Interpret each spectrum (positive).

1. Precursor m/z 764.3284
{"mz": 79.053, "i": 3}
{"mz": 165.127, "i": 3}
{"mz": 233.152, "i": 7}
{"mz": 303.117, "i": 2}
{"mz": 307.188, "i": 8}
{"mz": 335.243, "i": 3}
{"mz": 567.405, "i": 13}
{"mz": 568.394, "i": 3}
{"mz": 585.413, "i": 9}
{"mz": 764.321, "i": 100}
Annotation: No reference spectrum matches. Formula: undetermined. By mass alone: 165.127 C11H17O+. Retention 11.3 min.

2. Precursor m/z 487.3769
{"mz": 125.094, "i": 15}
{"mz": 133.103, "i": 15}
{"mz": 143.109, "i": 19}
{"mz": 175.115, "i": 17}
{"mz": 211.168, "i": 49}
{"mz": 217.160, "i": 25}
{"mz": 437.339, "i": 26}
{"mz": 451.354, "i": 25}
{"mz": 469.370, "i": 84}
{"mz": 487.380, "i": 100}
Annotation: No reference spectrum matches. Formula: undetermined. Neutral losses: 2 H2O to 451.354. Retention 11.5 min.

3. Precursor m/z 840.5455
{"mz": 81.070, "i": 9} "C6H9+"
{"mz": 275.202, "i": 10}
{"mz": 291.199, "i": 10}
{"mz": 335.259, "i": 100} "C24H33N+•"
{"mz": 349.240, "i": 24} "C24H31NO+•"
{"mz": 489.356, "i": 12} "C30H49O5+"
{"mz": 529.386, "i": 9} "C33H53O5+"
{"mz": 609.448, "i": 17}
{"mz": 627.461, "i": 13} "C39H63O6+"
{"mz": 840.553, "i": 9} "C45H78NO13+ precursor"
Annotation: Tentative composition C45H78NO13+. (p = 0.56). Retention 11.4 min.

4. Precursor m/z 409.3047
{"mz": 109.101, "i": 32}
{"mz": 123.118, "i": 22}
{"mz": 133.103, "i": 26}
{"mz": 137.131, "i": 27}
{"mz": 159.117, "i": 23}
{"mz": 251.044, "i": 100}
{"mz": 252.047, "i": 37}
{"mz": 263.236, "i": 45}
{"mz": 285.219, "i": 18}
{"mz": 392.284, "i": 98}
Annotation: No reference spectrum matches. Formula: undetermined. By mass alone: 159.117 C12H15+, 109.101 C8H13+. Retention 11.4 min.

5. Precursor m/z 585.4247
{"mz": 93.070, "i": 28} "C7H9+"
{"mz": 121.100, "i": 35}
{"mz": 135.117, "i": 28}
{"mz": 145.100, "i": 49} "C11H13+"
{"mz": 147.117, "i": 42}
{"mz": 171.115, "i": 24}
{"mz": 223.151, "i": 21}
{"mz": 280.155, "i": 100} "C18H20N2O+•"
{"mz": 336.216, "i": 28} "C19H30NO4+"
{"mz": 585.424, "i": 42} "C35H57N2O5+ precursor"
Annotation: Tentative composition C35H57N2O5+. (p = 0.58). Retention 11.4 min.

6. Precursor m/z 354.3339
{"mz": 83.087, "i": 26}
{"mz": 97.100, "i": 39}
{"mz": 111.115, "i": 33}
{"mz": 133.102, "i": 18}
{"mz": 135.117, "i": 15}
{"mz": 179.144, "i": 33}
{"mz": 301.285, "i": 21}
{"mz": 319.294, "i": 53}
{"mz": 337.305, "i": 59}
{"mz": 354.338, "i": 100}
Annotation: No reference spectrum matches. Formula: undetermined. Retention 11.3 min.

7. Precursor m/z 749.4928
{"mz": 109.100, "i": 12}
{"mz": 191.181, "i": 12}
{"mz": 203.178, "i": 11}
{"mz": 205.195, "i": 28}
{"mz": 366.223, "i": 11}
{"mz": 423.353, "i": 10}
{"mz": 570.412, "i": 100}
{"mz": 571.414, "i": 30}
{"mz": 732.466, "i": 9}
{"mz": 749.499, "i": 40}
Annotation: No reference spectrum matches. Formula: undetermined. By mass alone: 109.100 C8H13+. Retention 11.4 min.

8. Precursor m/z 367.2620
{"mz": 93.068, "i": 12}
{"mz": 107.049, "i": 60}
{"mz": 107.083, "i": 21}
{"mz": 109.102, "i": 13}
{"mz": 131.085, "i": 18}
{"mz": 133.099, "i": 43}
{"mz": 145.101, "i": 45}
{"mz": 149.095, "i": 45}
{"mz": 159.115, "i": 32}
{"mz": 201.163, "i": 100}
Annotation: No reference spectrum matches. Formula candidates: C25H35O2+ (score 0.77, explains 44%). If C25H35O2+: fragments: 201.163 C15H21+, 149.095 C10H13O+, 145.101 C11H13+, 131.085 C10H11+, 109.102 C8H13+, 107.049 C7H7O+. Retention 11.3 min.

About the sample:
Source given for the study: eudicotyledons
Acquired on: Maxis II q-TOF
Preparation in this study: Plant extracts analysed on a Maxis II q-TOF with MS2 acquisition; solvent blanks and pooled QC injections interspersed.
Title: Various plant parts
